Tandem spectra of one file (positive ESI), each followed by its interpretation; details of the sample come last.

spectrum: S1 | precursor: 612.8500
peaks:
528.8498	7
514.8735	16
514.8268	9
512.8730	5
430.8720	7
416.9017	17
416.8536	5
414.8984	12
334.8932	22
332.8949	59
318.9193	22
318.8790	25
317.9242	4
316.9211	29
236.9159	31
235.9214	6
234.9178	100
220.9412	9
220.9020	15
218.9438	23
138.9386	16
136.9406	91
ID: Likely inorganic or metal-containing ion. Estimated probability 0.80. Eluted at 844 s.

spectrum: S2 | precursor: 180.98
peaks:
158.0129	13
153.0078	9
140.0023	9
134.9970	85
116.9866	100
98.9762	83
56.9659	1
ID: Likely calcium adduct ion: CaC4H3N3O3+. Estimated probability 0.65. Eluted at 924 s.

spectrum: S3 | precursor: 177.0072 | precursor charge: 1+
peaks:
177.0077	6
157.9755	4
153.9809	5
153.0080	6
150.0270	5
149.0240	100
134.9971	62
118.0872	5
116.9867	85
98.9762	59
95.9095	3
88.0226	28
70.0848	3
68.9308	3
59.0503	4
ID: Likely calcium adduct ion: CaC4H9O5+. Estimated probability 0.90. Eluted at 2235 s.

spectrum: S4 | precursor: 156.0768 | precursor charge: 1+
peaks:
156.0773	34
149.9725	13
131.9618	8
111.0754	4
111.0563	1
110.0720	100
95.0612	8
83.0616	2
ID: Fragments with one fitting formula: 95.0612 C5H7N2+. No formula scored well. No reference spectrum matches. Eluted at 796 s.

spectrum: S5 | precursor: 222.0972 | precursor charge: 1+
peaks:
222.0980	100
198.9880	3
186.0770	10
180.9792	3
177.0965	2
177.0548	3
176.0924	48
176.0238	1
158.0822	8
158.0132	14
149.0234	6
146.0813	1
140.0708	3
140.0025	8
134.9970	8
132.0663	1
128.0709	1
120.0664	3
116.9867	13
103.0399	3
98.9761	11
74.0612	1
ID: Fragments with one fitting formula: 158.0822 C7H12NO3+, 120.0664 C4H10NO3+, 103.0399 C4H7O3+. No formula scored well. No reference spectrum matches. Eluted at 1038 s.

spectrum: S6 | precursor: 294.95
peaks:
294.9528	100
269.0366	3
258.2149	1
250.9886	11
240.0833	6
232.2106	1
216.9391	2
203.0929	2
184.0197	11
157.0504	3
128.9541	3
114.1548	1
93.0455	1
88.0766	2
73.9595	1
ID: Fragments with one fitting formula: 93.0455 C5H5N2+, 88.0766 C4H10NO+. No formula scored well. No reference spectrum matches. Eluted at 1625 s.

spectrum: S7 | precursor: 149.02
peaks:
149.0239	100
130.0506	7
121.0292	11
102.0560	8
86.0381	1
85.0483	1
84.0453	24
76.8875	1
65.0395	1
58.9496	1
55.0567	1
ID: Fragments with one fitting formula: 65.0395 C5H5+. No formula scored well. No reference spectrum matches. Eluted at 858 s.

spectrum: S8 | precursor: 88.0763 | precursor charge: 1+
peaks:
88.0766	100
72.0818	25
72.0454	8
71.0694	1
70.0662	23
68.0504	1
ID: Fragments with one fitting formula: 72.0818 C4H10N+, 72.0454 C3H6NO+, 70.0662 C4H8N+. Possible markers: 70.0662 (proline immonium). No formula scored well. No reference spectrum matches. Eluted at 1365 s.

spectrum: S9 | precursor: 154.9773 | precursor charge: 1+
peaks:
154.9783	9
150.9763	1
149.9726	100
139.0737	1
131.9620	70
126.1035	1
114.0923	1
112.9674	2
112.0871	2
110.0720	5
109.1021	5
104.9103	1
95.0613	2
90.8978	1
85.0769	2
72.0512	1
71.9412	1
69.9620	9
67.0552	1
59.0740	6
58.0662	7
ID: No formula scored well. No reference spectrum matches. Eluted at 1731 s.

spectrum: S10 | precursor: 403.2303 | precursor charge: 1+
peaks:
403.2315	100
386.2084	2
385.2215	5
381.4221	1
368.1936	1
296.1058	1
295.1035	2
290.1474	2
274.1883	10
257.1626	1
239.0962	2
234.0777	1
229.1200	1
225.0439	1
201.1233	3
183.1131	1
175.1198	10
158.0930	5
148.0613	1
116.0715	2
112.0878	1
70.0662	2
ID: Fragments with one fitting formula: 158.0930 C6H12N3O2+, 116.0715 C5H10NO2+, 70.0662 C4H8N+. Possible markers: 70.0662 (proline immonium). No formula scored well. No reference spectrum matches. Eluted at 822 s.

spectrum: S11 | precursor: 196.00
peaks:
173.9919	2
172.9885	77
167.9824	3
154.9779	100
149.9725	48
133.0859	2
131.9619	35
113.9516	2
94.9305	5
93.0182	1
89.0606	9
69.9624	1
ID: Likely inorganic or metal-containing ion. Estimated probability 0.80. Eluted at 867 s.

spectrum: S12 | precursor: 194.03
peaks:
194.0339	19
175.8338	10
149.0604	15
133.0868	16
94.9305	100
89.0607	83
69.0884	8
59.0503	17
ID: No formula scored well. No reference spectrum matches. Eluted at 826 s.

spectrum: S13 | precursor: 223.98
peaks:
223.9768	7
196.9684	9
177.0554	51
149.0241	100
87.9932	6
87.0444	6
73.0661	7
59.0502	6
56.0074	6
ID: No formula scored well. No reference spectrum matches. Eluted at 1445 s.

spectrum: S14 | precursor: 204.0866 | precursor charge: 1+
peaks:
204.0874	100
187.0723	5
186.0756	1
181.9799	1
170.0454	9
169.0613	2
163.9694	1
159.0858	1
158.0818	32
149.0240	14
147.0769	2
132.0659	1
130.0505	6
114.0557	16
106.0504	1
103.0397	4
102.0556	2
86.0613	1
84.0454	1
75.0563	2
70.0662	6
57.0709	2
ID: Fragments with one fitting formula: 158.0818 C7H12NO3+, 147.0769 C5H11N2O3+, 130.0505 C5H8NO3+, 114.0557 C5H8NO2+, 103.0397 C4H7O3+, 102.0556 C4H8NO2+, 75.0563 C2H7N2O+, 70.0662 C4H8N+, 57.0709 C4H9+. Possible markers: 70.0662 (proline immonium). No formula scored well. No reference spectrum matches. Eluted at 820 s.

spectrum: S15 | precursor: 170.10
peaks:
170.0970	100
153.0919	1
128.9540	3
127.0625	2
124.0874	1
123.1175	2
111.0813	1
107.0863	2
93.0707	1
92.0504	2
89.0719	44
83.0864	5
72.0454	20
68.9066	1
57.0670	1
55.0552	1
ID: Fragments with one fitting formula: 83.0864 C6H11+. No formula scored well. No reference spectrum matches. Eluted at 2024 s.

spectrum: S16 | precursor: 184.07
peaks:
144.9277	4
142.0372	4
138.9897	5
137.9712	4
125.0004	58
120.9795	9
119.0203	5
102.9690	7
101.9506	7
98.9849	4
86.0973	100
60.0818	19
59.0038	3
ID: Fragments with one fitting formula: 60.0818 C3H10N+. No formula scored well. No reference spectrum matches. Eluted at 1170 s.

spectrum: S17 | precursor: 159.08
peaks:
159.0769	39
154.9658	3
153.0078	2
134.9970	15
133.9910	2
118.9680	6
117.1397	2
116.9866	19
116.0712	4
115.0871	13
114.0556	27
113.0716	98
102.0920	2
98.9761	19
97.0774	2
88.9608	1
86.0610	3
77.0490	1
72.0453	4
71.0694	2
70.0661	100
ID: No formula scored well. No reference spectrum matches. Eluted at 779 s.

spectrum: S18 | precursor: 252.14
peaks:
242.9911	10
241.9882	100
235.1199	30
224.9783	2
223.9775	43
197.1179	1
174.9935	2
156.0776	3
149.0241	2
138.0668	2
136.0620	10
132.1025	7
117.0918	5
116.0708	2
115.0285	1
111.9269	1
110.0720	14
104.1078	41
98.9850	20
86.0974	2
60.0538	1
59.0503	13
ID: Fragments with one fitting formula: 132.1025 C6H14NO2+, 117.0918 C6H13O2+, 104.1078 C5H14NO+. Possible markers: 104.1078 (choline). No formula scored well. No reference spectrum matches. Eluted at 742 s.

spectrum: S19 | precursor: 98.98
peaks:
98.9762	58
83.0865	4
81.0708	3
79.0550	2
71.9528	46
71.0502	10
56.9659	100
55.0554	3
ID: Likely inorganic or metal-containing ion. Estimated probability 0.80. Eluted at 2202 s.

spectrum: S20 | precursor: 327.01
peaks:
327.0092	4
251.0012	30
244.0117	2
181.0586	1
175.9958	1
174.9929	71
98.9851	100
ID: No formula scored well. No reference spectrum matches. Eluted at 891 s.

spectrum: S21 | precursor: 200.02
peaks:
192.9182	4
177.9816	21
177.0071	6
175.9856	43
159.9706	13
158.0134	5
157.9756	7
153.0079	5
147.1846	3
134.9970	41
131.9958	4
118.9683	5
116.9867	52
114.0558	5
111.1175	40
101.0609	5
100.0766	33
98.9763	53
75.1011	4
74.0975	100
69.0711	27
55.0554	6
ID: No formula scored well. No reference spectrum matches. Eluted at 2224 s.

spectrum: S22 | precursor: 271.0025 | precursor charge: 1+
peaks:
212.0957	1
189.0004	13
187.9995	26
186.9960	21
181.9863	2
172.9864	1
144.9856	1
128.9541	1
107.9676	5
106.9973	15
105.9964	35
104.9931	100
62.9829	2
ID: No formula scored well. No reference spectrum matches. Eluted at 947 s.

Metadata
Species: Avena barbata
MS platform: Q Exactive
Preparation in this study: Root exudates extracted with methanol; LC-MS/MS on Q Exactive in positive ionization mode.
Setting: hydroponic culture
Extract: methanol
Method: positive mode, MS/MS, Q Exactive
Time: 6 weeks
Material: root exudate
Data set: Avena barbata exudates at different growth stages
Tags: Plant exudates, LCMS, Avena
